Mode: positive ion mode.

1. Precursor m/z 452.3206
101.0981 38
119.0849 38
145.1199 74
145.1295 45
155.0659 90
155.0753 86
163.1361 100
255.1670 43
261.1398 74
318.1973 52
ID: Tentative composition C22H46NO8+. Much of the strong signal is not assigned to this ion. tR 1.0 min. Energy setting: 20.

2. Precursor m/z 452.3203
145.1243 35
155.0733 100
163.1209 23
163.1333 50 C8H19O3+
173.0765 12
173.0844 16
217.1091 30
261.1382 21
317.1776 11
317.1961 15
ID: Composition C22H46NO8+; not identified further. This scan alone may not settle the call. Confidence 0.97. tR 1.0 min. Energy setting: 20.

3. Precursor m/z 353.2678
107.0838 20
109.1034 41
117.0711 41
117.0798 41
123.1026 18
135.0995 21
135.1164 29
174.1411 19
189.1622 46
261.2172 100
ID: Composition C21H37O4+; not identified further. This scan alone may not settle the call. Much of the strong signal is not assigned to this ion. tR 1.5 min. Energy setting: 20.

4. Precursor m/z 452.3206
111.0477 32
134.1232 11
145.1229 73 C8H17O2+
155.0696 100 C8H11O3+
156.0761 22
156.1807 23
163.1347 70 C8H19O3+
217.1113 14
258.1110 26
273.1846 32
ID: Tentatively Bis[2-(2-butoxyethoxy)ethyl] hexandioate, CCCCOCCOCCOC(=O)CCCCC(=O)OCCOCCOCCCC or a related isomer (C22H42O8, [M+NH4]+). Confidence 0.56. tR 1.0 min. Energy setting: 20.
Possible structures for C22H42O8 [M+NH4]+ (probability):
  CCCCCCCCCCCC(=O)OCC(O)C1OCC(OCCO)C1OCCO: 30%
  Bis[2-(2-butoxyethoxy)ethyl] hexandioate, CCCCOCCOCCOC(=O)CCCCC(=O)OCCOCCOCCCC: 10%
  something else: 60%

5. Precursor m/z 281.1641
129.0669 22
146.0631 31
147.0667 51
156.0789 23
165.0594 58
196.0990 21
224.0946 22
225.1003 100 C14H13N2O+ loss of C4H8
237.9739 29
238.1116 51
ID: Tentative composition C18H21N2O+. Confidence 0.54. tR 1.3 min. Energy setting: 20.

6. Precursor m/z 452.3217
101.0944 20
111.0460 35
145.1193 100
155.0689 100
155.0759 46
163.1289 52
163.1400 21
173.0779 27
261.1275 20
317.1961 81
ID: Composition C22H46NO8+; not identified further. This scan alone may not settle the call. Much of the strong signal is not assigned to this ion. tR 1.0 min. Energy setting: 20.

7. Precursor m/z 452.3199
107.0703 18 C4H11O3+
111.0482 20
127.0744 23 C7H11O2+
145.1250 45
155.0715 94 C8H11O3+
157.0846 22 C8H13O3+
159.8649 93
163.1348 100
255.1600 31
317.2034 37
ID: Tentative composition C22H46NO8+. Confidence 0.58. tR 1.0 min. Energy setting: 20.

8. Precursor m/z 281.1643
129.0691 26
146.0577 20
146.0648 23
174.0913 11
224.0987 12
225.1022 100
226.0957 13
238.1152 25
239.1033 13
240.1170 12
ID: Tentative composition C18H21N2O+. Much of the strong signal is not assigned to this ion. tR 1.4 min. Energy setting: 20.

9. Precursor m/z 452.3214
111.0471 16
145.1220 25 C8H17O2+
155.0697 100 C8H11O3+
157.0777 37
163.1333 96 C8H19O3+
173.1178 11 C9H17O3+
199.0879 14
255.1586 14
317.1833 15
317.2163 10
ID: Tentatively Bis[2-(2-butoxyethoxy)ethyl] hexandioate, CCCCOCCOCCOC(=O)CCCCC(=O)OCCOCCOCCCC or a related isomer (C22H42O8, [M+NH4]+). Confidence 0.69. tR 1.0 min. Energy setting: 20.
Possible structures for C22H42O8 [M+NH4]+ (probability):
  CCCCCCCCCCCC(=O)OCC(O)C1OCC(OCCO)C1OCCO: 30%
  Bis[2-(2-butoxyethoxy)ethyl] hexandioate, CCCCOCCOCCOC(=O)CCCCC(=O)OCCOCCOCCCC: 18%
  something else: 52%

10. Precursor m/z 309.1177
104.9805 10
105.0009 100 C3H5O2S+
106.9931 4
107.0005 8
148.1112 7
159.0480 5 C7H11O2S+ loss of C6H14O2S
172.0910 4
184.8730 4
235.1396 4
259.1553 7
ID: Tentative composition C13H25O4S2+. Confidence 0.54. tR 1.3 min. Energy setting: 20.

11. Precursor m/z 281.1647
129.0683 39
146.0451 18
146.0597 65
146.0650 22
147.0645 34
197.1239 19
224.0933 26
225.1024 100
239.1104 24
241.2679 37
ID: Tentative composition C18H21N2O+. Much of the strong signal is not assigned to this ion. tR 1.4 min. Energy setting: 20.

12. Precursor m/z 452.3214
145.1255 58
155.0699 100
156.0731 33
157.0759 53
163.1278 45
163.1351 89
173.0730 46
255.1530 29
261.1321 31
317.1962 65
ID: Composition C22H46NO8+; not identified further. This scan alone may not settle the call. Much of the strong signal is not assigned to this ion. tR 1.0 min. Energy setting: 20.

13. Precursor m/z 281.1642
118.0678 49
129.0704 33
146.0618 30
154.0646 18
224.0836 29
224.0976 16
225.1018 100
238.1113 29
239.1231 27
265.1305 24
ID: Tentative composition C18H21N2O+. Much of the strong signal is not assigned to this ion. tR 1.3 min. Energy setting: 20.

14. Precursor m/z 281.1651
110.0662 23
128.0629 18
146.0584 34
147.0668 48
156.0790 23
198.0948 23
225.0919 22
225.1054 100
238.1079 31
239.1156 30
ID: Tentative composition C18H21N2O+. Much of the strong signal is not assigned to this ion. tR 1.3 min. Energy setting: 20.

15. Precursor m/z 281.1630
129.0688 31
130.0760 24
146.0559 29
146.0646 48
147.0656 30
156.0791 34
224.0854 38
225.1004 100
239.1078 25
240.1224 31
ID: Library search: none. No formula scored well. Neutral losses: C4H8 to 225.1004. tR 1.3 min. Energy setting: 20.

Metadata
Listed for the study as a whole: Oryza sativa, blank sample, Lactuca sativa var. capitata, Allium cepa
MS platform: Waters Xevo G2 Q-Tof
Sample metadata: organism: Arachis hypogaea; growth med: soil (promix and vermiculite); tissue: leaf, stem
Title: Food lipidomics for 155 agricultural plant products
